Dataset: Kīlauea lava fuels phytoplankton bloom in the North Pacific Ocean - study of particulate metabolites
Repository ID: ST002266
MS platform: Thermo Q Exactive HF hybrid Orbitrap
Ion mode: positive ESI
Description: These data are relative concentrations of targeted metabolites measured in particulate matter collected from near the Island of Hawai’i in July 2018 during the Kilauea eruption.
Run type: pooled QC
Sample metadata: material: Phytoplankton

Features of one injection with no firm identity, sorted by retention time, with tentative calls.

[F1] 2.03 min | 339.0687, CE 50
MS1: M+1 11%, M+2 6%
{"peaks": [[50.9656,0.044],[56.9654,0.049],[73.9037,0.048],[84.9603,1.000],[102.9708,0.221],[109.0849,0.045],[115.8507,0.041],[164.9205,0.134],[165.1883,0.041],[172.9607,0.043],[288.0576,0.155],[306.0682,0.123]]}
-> Reads as inorganic or metal-containing ion. (p = 0.80)

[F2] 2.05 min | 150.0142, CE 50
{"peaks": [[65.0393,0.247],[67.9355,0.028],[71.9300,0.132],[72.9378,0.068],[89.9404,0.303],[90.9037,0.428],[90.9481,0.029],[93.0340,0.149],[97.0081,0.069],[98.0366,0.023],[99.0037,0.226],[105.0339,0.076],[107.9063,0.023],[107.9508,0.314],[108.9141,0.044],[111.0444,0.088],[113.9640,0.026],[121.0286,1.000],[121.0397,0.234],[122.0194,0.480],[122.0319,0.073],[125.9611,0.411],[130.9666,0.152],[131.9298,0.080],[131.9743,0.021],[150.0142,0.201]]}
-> Reads as inorganic or metal-containing ion. (p = 0.80) The spectrum may be mixed.

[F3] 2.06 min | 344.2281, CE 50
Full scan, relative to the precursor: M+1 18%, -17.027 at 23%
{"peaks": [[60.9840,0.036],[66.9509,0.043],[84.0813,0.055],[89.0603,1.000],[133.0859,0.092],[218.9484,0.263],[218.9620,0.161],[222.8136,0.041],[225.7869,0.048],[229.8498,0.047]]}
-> Assigned ions: 133.0859 C6H13O3+, 89.0603 C4H9O2+. Tentatively heptaethylene glycol, OCCOCCOCCOCCOCCOCCOCCO (C14H30O8, [M+NH4]+). (p = 0.64).
Ranked candidates for C14H30O8 [M+NH4]+: heptaethylene glycol, OCCOCCOCCOCCOCCOCCOCCO (0.64); something else (0.36)

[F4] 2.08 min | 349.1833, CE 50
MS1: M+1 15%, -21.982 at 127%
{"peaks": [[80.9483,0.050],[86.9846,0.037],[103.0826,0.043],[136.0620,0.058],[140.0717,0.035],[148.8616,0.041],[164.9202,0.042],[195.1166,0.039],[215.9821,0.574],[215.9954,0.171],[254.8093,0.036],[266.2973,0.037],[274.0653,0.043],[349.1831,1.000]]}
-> Ion formula C14H30NaO8+; adduct and structure open. Another ion of the same compound would help confirm this.

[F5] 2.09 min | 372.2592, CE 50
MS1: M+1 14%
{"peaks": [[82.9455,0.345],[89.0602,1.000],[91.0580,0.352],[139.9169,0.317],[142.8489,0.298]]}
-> Ion formula C16H38NO8+; adduct and structure open. This scan alone may not settle the call. Much of the strong signal is not assigned to this ion.

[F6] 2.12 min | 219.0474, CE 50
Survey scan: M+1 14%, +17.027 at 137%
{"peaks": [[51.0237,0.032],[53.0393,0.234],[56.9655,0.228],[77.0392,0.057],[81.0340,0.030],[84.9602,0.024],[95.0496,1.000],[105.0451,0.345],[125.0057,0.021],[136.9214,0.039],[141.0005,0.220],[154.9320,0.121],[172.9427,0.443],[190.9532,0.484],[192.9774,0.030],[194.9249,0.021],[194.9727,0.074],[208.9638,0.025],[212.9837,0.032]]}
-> Neutral losses: C6H6 to 141.0005. Main product ions: 141.0005 C6H5O2S+, 95.0496 C6H7O+, 53.0393 C4H5+. [M+H]+ of C12H10O2S: Diphenylsulfone, O=S(=O)(c1ccccc1)c1ccccc1. Much of the strong signal is not assigned to this ion.

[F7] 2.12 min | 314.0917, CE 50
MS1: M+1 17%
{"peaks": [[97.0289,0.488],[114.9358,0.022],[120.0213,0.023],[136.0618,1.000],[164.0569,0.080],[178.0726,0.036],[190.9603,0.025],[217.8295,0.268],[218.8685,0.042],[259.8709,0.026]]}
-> Fragments: 164.0569 C6H6N5O+, 97.0289 C5H5O2+. [M+H]+ of C11H15N5O4S, probably 5'-Deoxy-5'-(methylsulfinyl)adenosine, C[S+]([O-])CC1OC(n2cnc3c(N)ncnc32)C(O)C1O. (p = 0.70).
Ranked candidates for C11H15N5O4S [M+H]+: 5'-Deoxy-5'-(methylsulfinyl)adenosine, C[S+]([O-])CC1OC(n2cnc3c(N)ncnc32)C(O)C1O (0.70); something else (0.30)

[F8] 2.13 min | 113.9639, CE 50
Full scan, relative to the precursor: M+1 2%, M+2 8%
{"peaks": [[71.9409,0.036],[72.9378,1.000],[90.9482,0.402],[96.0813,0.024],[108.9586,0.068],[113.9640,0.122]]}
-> Likely iron adduct ion: FeC2H4NO+. (p = 0.97)

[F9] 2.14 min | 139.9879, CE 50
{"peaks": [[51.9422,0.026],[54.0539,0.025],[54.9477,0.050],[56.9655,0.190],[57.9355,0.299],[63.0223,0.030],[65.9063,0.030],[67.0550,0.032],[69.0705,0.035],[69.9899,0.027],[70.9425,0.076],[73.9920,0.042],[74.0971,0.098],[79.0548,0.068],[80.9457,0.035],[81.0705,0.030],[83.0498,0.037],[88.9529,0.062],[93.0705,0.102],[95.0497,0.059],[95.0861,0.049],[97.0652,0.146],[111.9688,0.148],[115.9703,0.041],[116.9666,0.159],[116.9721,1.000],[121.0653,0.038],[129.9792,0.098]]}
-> Reads as inorganic or metal-containing ion. This scan alone may not settle the call. (p = 0.78)

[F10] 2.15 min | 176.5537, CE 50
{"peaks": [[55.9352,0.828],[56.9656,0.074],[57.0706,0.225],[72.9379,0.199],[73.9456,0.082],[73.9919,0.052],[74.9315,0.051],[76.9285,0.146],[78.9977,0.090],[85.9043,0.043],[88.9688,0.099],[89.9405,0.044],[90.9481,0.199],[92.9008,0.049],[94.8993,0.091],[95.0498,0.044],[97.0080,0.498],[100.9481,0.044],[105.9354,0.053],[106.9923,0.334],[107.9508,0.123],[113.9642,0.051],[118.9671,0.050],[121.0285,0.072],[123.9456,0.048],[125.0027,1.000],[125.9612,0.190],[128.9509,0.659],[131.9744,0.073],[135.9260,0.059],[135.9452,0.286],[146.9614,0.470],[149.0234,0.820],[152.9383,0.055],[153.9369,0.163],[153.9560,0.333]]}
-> Reads as inorganic or metal-containing ion. (p = 0.80) The spectrum may be mixed.

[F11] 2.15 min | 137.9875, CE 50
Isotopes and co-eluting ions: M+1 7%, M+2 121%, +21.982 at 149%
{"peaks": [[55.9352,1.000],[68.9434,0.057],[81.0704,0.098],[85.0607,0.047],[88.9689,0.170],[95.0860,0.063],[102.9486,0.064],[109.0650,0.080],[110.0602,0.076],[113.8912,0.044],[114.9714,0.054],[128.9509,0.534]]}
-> Reads as inorganic or metal-containing ion. (p = 0.80)

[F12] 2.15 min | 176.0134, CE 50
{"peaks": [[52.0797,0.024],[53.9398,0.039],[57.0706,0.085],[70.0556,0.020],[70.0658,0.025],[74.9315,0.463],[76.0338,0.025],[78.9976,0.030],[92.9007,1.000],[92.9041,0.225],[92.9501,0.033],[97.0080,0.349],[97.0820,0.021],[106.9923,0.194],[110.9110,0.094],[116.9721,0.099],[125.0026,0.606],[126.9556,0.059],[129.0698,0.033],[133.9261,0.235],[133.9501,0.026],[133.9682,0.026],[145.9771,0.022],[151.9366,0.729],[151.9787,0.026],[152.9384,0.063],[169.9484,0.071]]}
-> Reads as inorganic or metal-containing ion. (p = 0.80) The spectrum may be mixed.

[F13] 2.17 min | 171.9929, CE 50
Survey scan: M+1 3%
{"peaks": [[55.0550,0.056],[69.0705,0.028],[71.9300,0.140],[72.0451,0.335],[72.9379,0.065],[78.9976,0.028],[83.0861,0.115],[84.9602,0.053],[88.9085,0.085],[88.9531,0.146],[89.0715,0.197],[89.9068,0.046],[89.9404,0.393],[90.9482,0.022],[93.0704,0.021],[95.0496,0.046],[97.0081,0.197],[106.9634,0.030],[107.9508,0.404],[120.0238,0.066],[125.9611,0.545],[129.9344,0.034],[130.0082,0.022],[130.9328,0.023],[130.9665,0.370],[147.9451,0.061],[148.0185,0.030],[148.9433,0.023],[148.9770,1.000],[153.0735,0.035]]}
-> Reads as inorganic or metal-containing ion. (p = 0.80)

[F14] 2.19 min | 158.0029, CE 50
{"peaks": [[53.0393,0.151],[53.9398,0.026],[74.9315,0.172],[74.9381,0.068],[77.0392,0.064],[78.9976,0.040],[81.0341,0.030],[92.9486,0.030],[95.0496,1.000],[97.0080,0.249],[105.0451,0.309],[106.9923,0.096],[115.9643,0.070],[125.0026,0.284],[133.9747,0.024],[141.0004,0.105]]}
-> Formula: undetermined. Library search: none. The spectrum may be mixed.

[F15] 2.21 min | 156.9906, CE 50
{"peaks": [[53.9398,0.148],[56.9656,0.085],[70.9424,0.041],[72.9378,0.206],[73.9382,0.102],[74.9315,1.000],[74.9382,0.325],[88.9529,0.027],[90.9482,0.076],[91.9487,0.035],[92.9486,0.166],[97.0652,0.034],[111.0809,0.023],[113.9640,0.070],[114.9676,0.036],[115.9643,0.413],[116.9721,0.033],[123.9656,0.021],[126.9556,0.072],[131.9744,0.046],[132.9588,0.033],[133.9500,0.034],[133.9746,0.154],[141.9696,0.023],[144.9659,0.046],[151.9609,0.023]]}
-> Reads as inorganic or metal-containing ion. (p = 0.80) The spectrum may be mixed.
